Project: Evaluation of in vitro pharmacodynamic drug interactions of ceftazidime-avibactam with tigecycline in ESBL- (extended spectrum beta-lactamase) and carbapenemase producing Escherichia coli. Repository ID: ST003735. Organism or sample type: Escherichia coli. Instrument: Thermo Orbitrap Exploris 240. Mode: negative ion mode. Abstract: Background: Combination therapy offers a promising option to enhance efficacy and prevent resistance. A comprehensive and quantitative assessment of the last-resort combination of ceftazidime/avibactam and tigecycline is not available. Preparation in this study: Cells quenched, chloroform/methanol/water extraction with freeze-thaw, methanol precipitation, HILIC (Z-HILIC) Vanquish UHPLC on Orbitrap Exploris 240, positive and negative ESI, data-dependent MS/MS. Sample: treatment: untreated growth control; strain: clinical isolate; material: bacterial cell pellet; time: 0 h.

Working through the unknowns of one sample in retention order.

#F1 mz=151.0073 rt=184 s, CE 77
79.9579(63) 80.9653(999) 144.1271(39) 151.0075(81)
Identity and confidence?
Likely formula C4H8O4S ([M-H]-, ion C4H7O4S-). Confidence 0.86.
Structure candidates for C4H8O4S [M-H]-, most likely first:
- 3-oxobutane-1-sulfonic acid, CC(=O)CCS(=O)(=O)O: 10%
- C=C(CO)CS(=O)(=O)O (in silico): 7%
- 1-hydroxybut-2-ene-2-sulfonic acid, CC=C(CO)S(=O)(=O)O (in silico): 3%
- not listed: 80%

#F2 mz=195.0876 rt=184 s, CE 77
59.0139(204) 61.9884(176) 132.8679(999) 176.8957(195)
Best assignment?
Best ion formula, uncertain: C7H15O6-. Some main peaks are unassigned, so the spectrum may be mixed.

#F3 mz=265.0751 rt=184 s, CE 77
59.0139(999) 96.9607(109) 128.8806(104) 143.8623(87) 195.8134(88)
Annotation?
Peaks explained: 96.9607 HO4S-, 59.0139 C2H3O2-. Best ion formula, uncertain: C10H17O6S-. Confidence 0.71.
